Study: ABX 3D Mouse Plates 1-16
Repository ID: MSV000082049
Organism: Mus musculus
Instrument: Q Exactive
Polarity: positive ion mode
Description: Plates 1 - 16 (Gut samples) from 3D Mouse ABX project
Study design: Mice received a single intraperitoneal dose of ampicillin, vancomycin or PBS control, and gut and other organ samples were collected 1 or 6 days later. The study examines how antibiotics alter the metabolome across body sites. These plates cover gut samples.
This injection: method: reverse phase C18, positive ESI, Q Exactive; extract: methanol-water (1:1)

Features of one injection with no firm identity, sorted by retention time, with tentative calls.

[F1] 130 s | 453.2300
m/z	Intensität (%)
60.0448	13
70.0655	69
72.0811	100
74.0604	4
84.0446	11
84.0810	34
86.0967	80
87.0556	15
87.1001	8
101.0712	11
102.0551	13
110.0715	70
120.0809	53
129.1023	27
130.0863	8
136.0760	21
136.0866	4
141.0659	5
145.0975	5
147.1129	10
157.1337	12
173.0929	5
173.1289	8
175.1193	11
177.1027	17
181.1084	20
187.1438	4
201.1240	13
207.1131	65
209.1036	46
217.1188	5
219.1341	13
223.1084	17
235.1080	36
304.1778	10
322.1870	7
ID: Low-mass fragments fit 173.1289 C8H17N2O2+, 157.1337 C8H17N2O+, 147.1129 C6H15N2O2+, 136.0760 C8H10NO+, 129.1023 C6H13N2O+, 120.0809 C8H10N+, 110.0715 C5H8N3+, 102.0551 C4H8NO2+, 101.0712 C4H9N2O+, 87.0556 C3H7N2O+, 86.0967 C5H12N+, 84.0810 C5H10N+, 84.0446 C4H6NO+, 72.0811 C4H10N+, 70.0655 C4H8N+, 60.0448 C2H6NO+.

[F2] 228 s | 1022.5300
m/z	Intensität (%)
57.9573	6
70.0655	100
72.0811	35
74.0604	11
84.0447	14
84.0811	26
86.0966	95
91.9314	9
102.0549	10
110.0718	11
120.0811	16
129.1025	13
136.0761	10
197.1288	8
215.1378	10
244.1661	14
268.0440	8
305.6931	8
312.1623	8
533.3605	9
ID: Low-mass fragments fit 136.0761 C8H10NO+, 129.1025 C6H13N2O+, 120.0811 C8H10N+, 102.0549 C4H8NO2+, 86.0966 C5H12N+, 84.0811 C5H10N+, 84.0447 C4H6NO+, 74.0604 C3H8NO+, 72.0811 C4H10N+, 70.0655 C4H8N+.

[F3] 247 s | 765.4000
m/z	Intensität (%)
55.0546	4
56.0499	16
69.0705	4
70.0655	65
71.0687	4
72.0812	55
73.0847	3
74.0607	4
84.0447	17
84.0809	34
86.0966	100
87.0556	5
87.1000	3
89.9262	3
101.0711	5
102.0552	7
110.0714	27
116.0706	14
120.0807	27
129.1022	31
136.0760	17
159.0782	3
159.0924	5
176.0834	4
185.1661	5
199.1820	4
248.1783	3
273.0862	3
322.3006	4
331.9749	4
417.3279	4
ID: Low-mass fragments fit 136.0760 C8H10NO+, 120.0807 C8H10N+, 116.0706 C5H10NO2+, 110.0714 C5H8N3+, 102.0552 C4H8NO2+, 86.0966 C5H12N+, 84.0809 C5H10N+, 84.0447 C4H6NO+, 72.0812 C4H10N+, 70.0655 C4H8N+, 56.0499 C3H6N+.

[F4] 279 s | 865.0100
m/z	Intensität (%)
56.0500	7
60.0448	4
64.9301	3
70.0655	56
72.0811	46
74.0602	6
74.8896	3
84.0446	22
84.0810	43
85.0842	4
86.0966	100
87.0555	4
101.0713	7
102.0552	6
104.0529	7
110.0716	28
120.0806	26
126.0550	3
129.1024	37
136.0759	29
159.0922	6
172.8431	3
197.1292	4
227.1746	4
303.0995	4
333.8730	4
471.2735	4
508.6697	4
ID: Low-mass fragments fit 159.0922 C10H11N2+, 136.0759 C8H10NO+, 129.1024 C6H13N2O+, 120.0806 C8H10N+, 110.0716 C5H8N3+, 102.0552 C4H8NO2+, 101.0713 C4H9N2O+, 86.0966 C5H12N+, 84.0810 C5H10N+, 84.0446 C4H6NO+, 74.0602 C3H8NO+, 72.0811 C4H10N+, 70.0655 C4H8N+, 56.0500 C3H6N+.

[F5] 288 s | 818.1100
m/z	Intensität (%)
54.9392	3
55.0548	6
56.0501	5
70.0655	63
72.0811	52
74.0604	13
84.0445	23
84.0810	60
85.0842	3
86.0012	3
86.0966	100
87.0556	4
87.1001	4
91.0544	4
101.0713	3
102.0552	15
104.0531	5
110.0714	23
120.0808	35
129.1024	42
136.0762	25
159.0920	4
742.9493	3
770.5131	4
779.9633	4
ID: Low-mass fragments fit 136.0762 C8H10NO+, 129.1024 C6H13N2O+, 120.0808 C8H10N+, 110.0714 C5H8N3+, 102.0552 C4H8NO2+, 86.0966 C5H12N+, 84.0810 C5H10N+, 84.0445 C4H6NO+, 74.0604 C3H8NO+, 72.0811 C4H10N+, 70.0655 C4H8N+, 56.0501 C3H6N+, 55.0548 C4H7+.

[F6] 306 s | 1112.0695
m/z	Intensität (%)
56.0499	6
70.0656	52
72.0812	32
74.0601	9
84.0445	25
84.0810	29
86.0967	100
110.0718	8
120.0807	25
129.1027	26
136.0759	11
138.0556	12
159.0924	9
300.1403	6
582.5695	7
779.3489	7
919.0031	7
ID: Low-mass fragments fit 159.0924 C10H11N2+, 138.0556 C7H8NO2+, 136.0759 C8H10NO+, 129.1027 C6H13N2O+, 120.0807 C8H10N+, 86.0967 C5H12N+, 84.0810 C5H10N+, 84.0445 C4H6NO+, 74.0601 C3H8NO+, 72.0812 C4H10N+, 70.0656 C4H8N+, 56.0499 C3H6N+.

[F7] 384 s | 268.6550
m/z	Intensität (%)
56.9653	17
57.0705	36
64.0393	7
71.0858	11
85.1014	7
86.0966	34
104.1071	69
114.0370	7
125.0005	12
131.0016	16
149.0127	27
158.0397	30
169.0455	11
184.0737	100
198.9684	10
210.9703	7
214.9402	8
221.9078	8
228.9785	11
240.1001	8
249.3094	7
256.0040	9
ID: Low-mass fragments fit 57.0705 C4H9+.

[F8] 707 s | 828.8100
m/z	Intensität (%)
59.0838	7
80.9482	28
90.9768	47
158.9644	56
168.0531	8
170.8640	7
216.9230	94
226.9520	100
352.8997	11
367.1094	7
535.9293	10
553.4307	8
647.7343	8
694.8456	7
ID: Probably not a sample metabolite as such: salt cluster ion, C11H11O22ClNa13+. Estimated probability 0.81.
